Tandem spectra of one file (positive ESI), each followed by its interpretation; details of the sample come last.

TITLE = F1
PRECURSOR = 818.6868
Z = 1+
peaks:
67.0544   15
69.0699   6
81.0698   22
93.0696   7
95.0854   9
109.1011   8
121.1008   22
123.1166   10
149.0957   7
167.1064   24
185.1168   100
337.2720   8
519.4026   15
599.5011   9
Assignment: Fragments with one fitting formula: 167.1064 C10H15O2+, 149.0957 C10H13O+, 123.1166 C9H15+, 109.1011 C8H13+, 95.0854 C7H11+, 93.0696 C7H9+, 81.0698 C6H9+, 69.0699 C5H9+, 67.0544 C5H7+. Formula: undetermined. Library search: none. RT 11.2 min.

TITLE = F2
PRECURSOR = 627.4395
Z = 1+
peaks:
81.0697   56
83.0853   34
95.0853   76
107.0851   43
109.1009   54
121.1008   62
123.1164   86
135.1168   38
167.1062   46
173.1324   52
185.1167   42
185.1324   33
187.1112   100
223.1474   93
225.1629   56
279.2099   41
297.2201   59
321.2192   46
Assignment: Formula candidates: C42H59O4+, score 0.65. Top candidate: [M+H]+ of C42H58O4. Under C42H59O4+: main product ions: 297.2201 C21H29O+, 279.2099 C21H27+, 225.1629 C17H21+, 223.1474 C17H19+, 187.1112 C13H15O+, 185.1324 C14H17+, 185.1167 C10H17O3+, 173.1324 C13H17+, 167.1062 C10H15O2+, 135.1168 C10H15+, 123.1164 C9H15+, 109.1009 C8H13+, 107.0851 C8H11+, 95.0853 C7H11+, 83.0853 C6H11+, 81.0697 C6H9+. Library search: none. RT 10.7 min.

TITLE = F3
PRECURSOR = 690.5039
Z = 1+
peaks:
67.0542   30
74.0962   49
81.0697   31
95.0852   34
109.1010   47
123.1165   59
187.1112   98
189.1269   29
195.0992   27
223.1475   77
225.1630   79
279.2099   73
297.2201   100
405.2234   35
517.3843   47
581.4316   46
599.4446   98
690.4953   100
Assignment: Fragments with one fitting formula: 123.1165 C9H15+, 109.1010 C8H13+, 95.0852 C7H11+, 81.0697 C6H9+, 74.0962 C4H12N+, 67.0542 C5H7+. Formula: undetermined. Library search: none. RT 10.2 min.

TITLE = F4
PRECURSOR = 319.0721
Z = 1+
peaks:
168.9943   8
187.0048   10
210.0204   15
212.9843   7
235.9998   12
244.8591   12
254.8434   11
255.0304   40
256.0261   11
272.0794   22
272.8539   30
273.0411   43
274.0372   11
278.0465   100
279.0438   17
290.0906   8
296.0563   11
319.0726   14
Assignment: Reads as iron adduct ion (FeC14H19N2O3+). Confidence 0.60. RT 12.5 min.

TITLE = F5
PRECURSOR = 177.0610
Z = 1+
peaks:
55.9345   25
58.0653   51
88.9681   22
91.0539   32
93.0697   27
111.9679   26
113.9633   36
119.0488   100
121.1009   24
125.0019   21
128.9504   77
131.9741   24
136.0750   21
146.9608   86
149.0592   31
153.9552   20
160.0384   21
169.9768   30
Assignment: Formula: undetermined. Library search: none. RT 12.4 min.

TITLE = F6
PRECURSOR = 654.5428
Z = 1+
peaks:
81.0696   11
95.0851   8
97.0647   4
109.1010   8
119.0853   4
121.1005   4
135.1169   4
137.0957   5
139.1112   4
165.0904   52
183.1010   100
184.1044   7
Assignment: Formula candidates: C42H72NO4+, score 0.76. Top candidate: [M+NH4]+ of C42H68O4. Under C42H72NO4+: peaks explained: 183.1010 C10H15O3+, 165.0904 C10H13O2+, 139.1112 C9H15O+, 137.0957 C9H13O+, 135.1169 C10H15+, 119.0853 C9H11+, 109.1010 C8H13+, 97.0647 C6H9O+, 95.0851 C7H11+, 81.0696 C6H9+. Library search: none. RT 10.9 min.

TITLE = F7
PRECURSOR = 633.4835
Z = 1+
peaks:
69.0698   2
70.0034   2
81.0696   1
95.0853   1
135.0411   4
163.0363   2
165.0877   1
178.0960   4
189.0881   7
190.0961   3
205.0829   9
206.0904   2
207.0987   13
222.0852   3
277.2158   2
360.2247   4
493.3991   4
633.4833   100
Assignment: Fragments with one fitting formula: 95.0853 C7H11+, 81.0696 C6H9+, 69.0698 C5H9+. Formula: undetermined. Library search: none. RT 10.5 min.

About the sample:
Organism or sample type: Alternaria
MS platform: Q Exactive
Study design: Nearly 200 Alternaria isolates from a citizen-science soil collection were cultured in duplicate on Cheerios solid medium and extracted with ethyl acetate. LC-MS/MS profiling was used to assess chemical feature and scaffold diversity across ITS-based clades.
Material: fungal culture extract
Extract: ethyl acetate
Method: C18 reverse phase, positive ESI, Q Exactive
Time: 3 weeks
Study: Chemical and Genetic Fungal Diversity
